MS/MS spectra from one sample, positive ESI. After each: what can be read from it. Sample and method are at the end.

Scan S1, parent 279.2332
[80.949, 46];
[81.071, 41] <C6H9+>;
[93.071, 12] <C7H9+>;
[95.087, 41] <C7H11+>;
[107.086, 17] <C8H11+>;
[109.102, 29] <C8H13+>;
[121.102, 23] <C9H13+>;
[123.117, 17] <C9H15+>;
[133.102, 8] <C10H13+>;
[135.081, 12] <C9H11O+>;
[135.118, 13] <C10H15+>;
[137.133, 12] <C10H17+>;
[149.024, 71];
[149.097, 14] <C10H13O+>;
[163.112, 9] <C11H15O+>;
[164.921, 10];
[173.134, 8];
[219.212, 8] <C16H27+ (C2H4O2 lost)>;
[233.226, 9];
[243.211, 19];
[261.223, 32] <C18H29O+ (H2O lost)>;
[279.233, 100] <C18H31O2+ (precursor)>
Annotation: The ion is C18H31O2+. Estimated probability 1.00. The spectrum may be mixed. Eluted at 3.5 min. CE 25.

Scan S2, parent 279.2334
[80.949, 52];
[81.071, 33] <C6H9+>;
[93.071, 11] <C7H9+>;
[95.086, 39] <C7H11+>;
[107.086, 15] <C8H11+>;
[109.102, 24] <C8H13+>;
[119.086, 8] <C9H11+>;
[121.102, 28] <C9H13+>;
[123.118, 16] <C9H15+>;
[131.086, 10] <C10H11+>;
[135.081, 8] <C9H11O+>;
[135.117, 16] <C10H15+>;
[137.133, 10] <C10H17+>;
[149.024, 71];
[149.096, 11] <C10H13O+>;
[153.128, 11] <C10H17O+>;
[173.134, 9];
[219.058, 10];
[219.211, 9];
[243.211, 19];
[261.222, 37];
[279.232, 100] <C18H31O2+ (precursor)>
Annotation: The ion is C18H31O2+. Estimated probability 1.00. Eluted at 3.7 min. CE 25.

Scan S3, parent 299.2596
[81.071, 100] <C6H9+>;
[83.086, 77] <C6H11+>;
[95.086, 86] <C7H11+>;
[97.065, 42] <C6H9O+>;
[97.102, 85] <C7H13+>;
[109.102, 84] <C8H13+>;
[111.118, 35] <C8H15+>;
[121.101, 34] <C9H13+>;
[123.117, 70] <C9H15+>;
[135.118, 33] <C10H15+>;
[137.097, 37] <C9H13O+>;
[147.117, 40] <C11H15+>;
[149.133, 36] <C11H17+>;
[155.144, 45] <C10H19O+>;
[161.133, 34];
[164.921, 46];
[175.150, 50];
[193.159, 37];
[245.227, 60] <C18H29+ (3 H2O lost)>;
[257.176, 72];
[263.236, 53];
[281.246, 34]
Annotation: Likely formula C18H34O3 ([M+H]+, ion C18H35O3+). Estimated probability 0.76. The spectrum may be mixed. Eluted at 3.6 min. CE 25.
Possible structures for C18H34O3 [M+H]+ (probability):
FA 18:1+1O, CCCCCCCCC1OC1CCCCCCCC(=O)O (0.22)
10-Oxooctadecanoic acid, CCCCCCCCC(=O)CCCCCCCCC(=O)O (0.05)
12-Oxooctadecanoic acid, CCCCCCC(=O)CCCCCCCCCCC(=O)O (0.04)
not listed (0.69)

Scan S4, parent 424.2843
[89.060, 100] <C4H9O2+>;
[133.086, 90] <C6H13O3+>;
[229.097, 65];
[355.086, 51]
Annotation: Best ion formula, uncertain: C20H43NO6P+. Estimated probability 0.55. Eluted at 3.6 min. CE 25.

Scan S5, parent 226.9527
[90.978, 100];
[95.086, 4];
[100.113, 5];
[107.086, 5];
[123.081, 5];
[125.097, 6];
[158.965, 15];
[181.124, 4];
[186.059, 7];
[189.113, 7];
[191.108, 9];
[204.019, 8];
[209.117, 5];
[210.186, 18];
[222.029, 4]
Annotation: No confident formula. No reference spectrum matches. The spectrum may be mixed. Eluted at 3.6 min. CE 25.

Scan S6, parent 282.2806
[81.071, 9] <C6H9+>;
[83.086, 17] <C6H11+>;
[95.086, 11] <C7H11+>;
[97.066, 6] <C6H9O+>;
[97.102, 17] <C7H13+>;
[100.077, 6] <C5H10NO+>;
[109.102, 8] <C8H13+>;
[111.081, 6] <C7H11O+>;
[111.118, 12] <C8H15+>;
[114.092, 9] <C6H12NO+>;
[121.102, 9] <C9H13+>;
[123.118, 6] <C9H15+>;
[128.108, 6] <C7H14NO+>;
[135.118, 12] <C10H15+>;
[142.123, 5] <C8H16NO+>;
[149.133, 10] <C11H17+>;
[163.149, 7];
[177.165, 5];
[214.007, 6];
[247.243, 31] <C18H31+ (H2O + NH3 lost)>;
[265.254, 28] <C18H33O+ (NH3 lost)>;
[282.280, 100] <C18H36NO+ (precursor)>
Annotation: Tentatively the lipid FA 18:1 amide (C18H35NO, [M+H]+). Estimated probability 0.53. Eluted at 3.6 min. CE 25.

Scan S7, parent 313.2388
[81.071, 63] <C6H9+>;
[83.086, 73] <C6H11+>;
[85.102, 36] <C6H13+>;
[90.977, 25];
[95.086, 77] <C7H11+>;
[97.102, 50] <C7H13+>;
[109.102, 81] <C8H13+>;
[111.118, 33] <C8H15+>;
[113.097, 27] <C7H13O+>;
[121.102, 25] <C9H13+>;
[123.117, 48] <C9H15+>;
[133.102, 28] <C10H13+>;
[135.117, 31] <C10H15+>;
[141.128, 26] <C9H17O+>;
[147.117, 29] <C11H15+>;
[217.195, 27];
[228.074, 31];
[235.207, 33] <C16H27O+ (C2H6O3 lost)>;
[248.902, 29];
[271.227, 100];
[277.217, 66];
[295.228, 80]
Annotation: The ion is C18H33O4+. Estimated probability 0.98. The spectrum may be mixed. Eluted at 3.6 min. CE 25.

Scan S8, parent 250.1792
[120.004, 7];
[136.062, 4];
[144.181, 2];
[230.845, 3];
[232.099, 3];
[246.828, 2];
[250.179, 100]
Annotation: The ion is C13H25NNaO2+. This ion alone may not settle the call. Eluted at 3.6 min. CE 25.

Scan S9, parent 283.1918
[81.071, 37] <C6H9+>;
[83.086, 39] <C6H11+>;
[84.090, 21];
[89.061, 52];
[93.070, 19] <C7H9+>;
[95.086, 51] <C7H11+>;
[97.066, 26] <C6H9O+>;
[97.102, 51] <C7H13+>;
[109.102, 43] <C8H13+>;
[111.081, 19] <C7H11O+>;
[121.102, 26] <C9H13+>;
[123.118, 22] <C9H15+>;
[133.087, 27];
[135.117, 38] <C10H15+>;
[136.121, 21];
[149.133, 26] <C11H17+>;
[219.176, 21] <C15H23O+ (CH2O2 + H2O lost)>;
[247.170, 62];
[248.247, 100];
[265.181, 52];
[265.217, 44];
[266.257, 90]
Annotation: Best ion formula, uncertain: C16H27O4+. Estimated probability 0.69. The spectrum may be mixed. Eluted at 3.6 min. CE 25.

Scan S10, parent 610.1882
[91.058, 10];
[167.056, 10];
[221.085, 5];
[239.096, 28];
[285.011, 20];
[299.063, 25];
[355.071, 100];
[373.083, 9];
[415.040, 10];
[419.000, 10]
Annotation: Reads as siloxane background ion. Estimated probability 0.95. Eluted at 3.7 min. CE 25.

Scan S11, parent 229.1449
[81.071, 23] <C6H9+>;
[83.086, 18] <C6H11+>;
[84.090, 13];
[95.087, 38] <C7H11+>;
[96.090, 25];
[97.102, 10] <C7H13+>;
[109.066, 12] <C7H9O+>;
[109.102, 100] <C8H13+>;
[110.105, 16];
[119.086, 13] <C9H11+>;
[123.081, 20] <C8H11O+>;
[133.102, 10] <C10H13+ (C2H8O4 lost)>;
[134.105, 12];
[137.061, 23];
[147.117, 16] <C11H15+ (CH6O4 lost)>;
[151.076, 14] <C9H11O2+ (C3H10O2 lost)>;
[155.107, 13] <C9H15O2+ (C3H6O2 lost)>;
[169.086, 9];
[173.118, 38] <C9H17O3+ (C3H4O lost)>;
[176.153, 53];
[194.163, 30];
[229.144, 77] <C12H21O4+ (precursor)>
Annotation: Best ion formula, uncertain: C12H21O4+. Estimated probability 0.69. The spectrum may be mixed. Eluted at 3.6 min. CE 25.

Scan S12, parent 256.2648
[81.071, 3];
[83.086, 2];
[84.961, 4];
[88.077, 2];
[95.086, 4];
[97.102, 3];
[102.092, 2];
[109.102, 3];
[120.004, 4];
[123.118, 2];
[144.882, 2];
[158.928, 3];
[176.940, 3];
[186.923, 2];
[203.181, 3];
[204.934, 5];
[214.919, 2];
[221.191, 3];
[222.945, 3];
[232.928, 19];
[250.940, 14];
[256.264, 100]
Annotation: Reads as inorganic or metal-containing ion. Estimated probability 0.80. The spectrum may be mixed. Eluted at 3.5 min. CE 25.

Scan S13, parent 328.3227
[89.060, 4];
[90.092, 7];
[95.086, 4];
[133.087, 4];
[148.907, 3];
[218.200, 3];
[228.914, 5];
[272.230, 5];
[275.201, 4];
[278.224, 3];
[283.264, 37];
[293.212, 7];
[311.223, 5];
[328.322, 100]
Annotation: The ion is C20H42NO2+. A better scan would help confirm this. Eluted at 3.7 min. CE 25.

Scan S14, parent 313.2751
[81.071, 20] <C6H9+>;
[83.086, 16] <C6H11+>;
[85.102, 13] <C6H13+>;
[90.977, 8];
[95.087, 26] <C7H11+>;
[97.102, 14] <C7H13+>;
[109.102, 18] <C8H13+>;
[111.117, 10] <C8H15+>;
[119.086, 7] <C9H11+>;
[121.102, 10] <C9H13+>;
[123.118, 15] <C9H15+>;
[133.102, 7] <C10H13+>;
[135.117, 9];
[137.133, 9] <C10H17+>;
[149.133, 8] <C11H17+>;
[217.196, 9];
[231.211, 7];
[248.901, 8];
[271.227, 37];
[277.217, 22];
[295.229, 28];
[313.275, 100] <C19H37O3+ (precursor)>
Annotation: The ion is C19H37O3+. May be an in-source fragment. Estimated probability 0.99. The spectrum may be mixed. Eluted at 3.6 min. CE 25.

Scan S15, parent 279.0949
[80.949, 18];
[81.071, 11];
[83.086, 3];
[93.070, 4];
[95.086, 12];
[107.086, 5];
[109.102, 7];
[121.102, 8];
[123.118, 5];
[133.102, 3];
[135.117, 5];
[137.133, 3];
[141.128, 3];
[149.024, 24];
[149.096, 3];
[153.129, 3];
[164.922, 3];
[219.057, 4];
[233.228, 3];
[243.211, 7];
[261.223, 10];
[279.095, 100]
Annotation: By mass alone: 95.086 C7H11+, 93.070 C7H9+, 83.086 C6H11+, 81.071 C6H9+. No confident formula. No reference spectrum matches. The spectrum may be mixed. Eluted at 3.6 min. CE 25.

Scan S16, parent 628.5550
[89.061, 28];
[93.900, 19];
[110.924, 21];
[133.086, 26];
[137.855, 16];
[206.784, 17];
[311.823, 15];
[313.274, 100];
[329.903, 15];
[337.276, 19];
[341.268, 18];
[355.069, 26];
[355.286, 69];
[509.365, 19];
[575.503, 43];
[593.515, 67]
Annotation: The ion is C37H74NO6+. A better scan would help confirm this. Eluted at 3.6 min. CE 25.

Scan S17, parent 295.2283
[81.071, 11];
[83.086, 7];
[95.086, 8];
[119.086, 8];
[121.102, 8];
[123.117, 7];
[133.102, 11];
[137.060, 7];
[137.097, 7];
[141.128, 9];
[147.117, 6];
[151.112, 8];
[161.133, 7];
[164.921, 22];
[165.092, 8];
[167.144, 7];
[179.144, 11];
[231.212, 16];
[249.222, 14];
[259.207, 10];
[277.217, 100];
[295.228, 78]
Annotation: The ion is C18H31O3+. Eluted at 3.6 min. CE 25.

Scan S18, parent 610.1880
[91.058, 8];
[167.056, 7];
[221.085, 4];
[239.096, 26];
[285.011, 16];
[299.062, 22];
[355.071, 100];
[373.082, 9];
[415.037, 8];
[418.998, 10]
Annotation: Reads as siloxane background ion. Estimated probability 0.95. Eluted at 3.5 min. CE 25.

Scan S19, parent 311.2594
[81.071, 51] <C6H9+>;
[95.086, 48] <C7H11+>;
[107.087, 19] <C8H11+>;
[109.102, 39] <C8H13+>;
[119.086, 17] <C9H11+>;
[121.102, 36] <C9H13+>;
[123.117, 32] <C9H15+>;
[135.118, 23] <C10H15+>;
[137.134, 22] <C10H17+>;
[141.128, 21] <C9H17O+>;
[149.133, 18] <C11H17+>;
[164.922, 31];
[169.124, 20] <C10H17O2+>;
[179.145, 16] <C12H19O+>;
[227.897, 21];
[227.922, 25];
[247.205, 19];
[251.200, 16];
[275.202, 100];
[279.233, 48];
[293.213, 79];
[311.258, 22] <C19H35O3+ (precursor)>
Annotation: The ion is C19H35O3+. This ion alone may not settle the call. Estimated probability 0.97. The spectrum may be mixed. Eluted at 3.6 min. CE 25.

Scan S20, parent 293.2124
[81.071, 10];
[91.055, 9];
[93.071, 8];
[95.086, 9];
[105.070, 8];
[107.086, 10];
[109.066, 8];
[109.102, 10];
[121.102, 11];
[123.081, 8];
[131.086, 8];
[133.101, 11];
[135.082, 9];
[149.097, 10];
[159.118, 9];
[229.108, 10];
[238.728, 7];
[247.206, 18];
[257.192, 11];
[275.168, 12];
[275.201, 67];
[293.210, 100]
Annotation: Losses from the precursor: 2 H2O to 257.192. By mass alone: 159.118 C12H15+, 149.097 C10H13O+, 135.082 C9H11O+, 131.086 C10H11+, 121.102 C9H13+, 109.102 C8H13+, 109.066 C7H9O+, 107.086 C8H11+, 105.070 C8H9+, 95.086 C7H11+, 93.071 C7H9+, 91.055 C7H7+, 81.071 C6H9+. No confident formula. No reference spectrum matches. Eluted at 3.5 min. CE 25.

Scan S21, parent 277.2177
[81.071, 9] <C6H9+>;
[93.071, 8] <C7H9+>;
[95.086, 9] <C7H11+>;
[105.071, 6] <C8H9+>;
[107.086, 8] <C8H11+>;
[109.102, 6] <C8H13+>;
[119.086, 9] <C9H11+>;
[121.102, 12] <C9H13+>;
[133.102, 16] <C10H13+>;
[135.118, 7] <C10H15+>;
[147.118, 9] <C11H15+>;
[149.132, 7];
[157.102, 5];
[161.133, 5] <C12H17+>;
[165.092, 9] <C10H13O2+>;
[171.117, 5];
[179.107, 8] <C11H15O2+ (C7H14 lost)>;
[231.211, 26];
[241.196, 9];
[249.222, 11];
[259.206, 15];
[277.217, 100] <C18H29O2+ (precursor)>
Annotation: The ion is C18H29O2+. Estimated probability 1.00. Eluted at 3.6 min. CE 25.

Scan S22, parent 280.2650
[80.948, 13];
[81.071, 26] <C6H9+>;
[83.087, 18] <C6H11+>;
[95.086, 34] <C7H11+>;
[96.090, 15];
[104.108, 25] <C5H14NO+>;
[107.086, 12] <C8H11+>;
[109.102, 33] <C8H13+>;
[121.102, 13] <C9H13+>;
[123.118, 21] <C9H15+>;
[134.020, 13];
[137.133, 13] <C10H17+>;
[149.023, 16];
[149.133, 16] <C11H17+>;
[150.027, 23];
[168.012, 13];
[217.765, 12];
[221.019, 33];
[245.227, 36];
[262.224, 19];
[263.239, 54] <C18H31O+ (NH3 lost)>;
[280.265, 100] <C18H34NO+ (precursor)>
Annotation: Tentatively the lipid FA 18:2 amide (C18H33NO, [M+H]+). Estimated probability 0.58. The spectrum may be mixed. Eluted at 3.6 min. CE 25.

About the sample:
Sample origin: Mus musculus
Acquired on: Thermo Q Exactive Plus Orbitrap
Material: liver
Method: positive mode, reversed phase C18
Time: 16 weeks
Treatment: high-fat diet
Genotype: LBP overexpression knock-in (LBP KI/KI)
Run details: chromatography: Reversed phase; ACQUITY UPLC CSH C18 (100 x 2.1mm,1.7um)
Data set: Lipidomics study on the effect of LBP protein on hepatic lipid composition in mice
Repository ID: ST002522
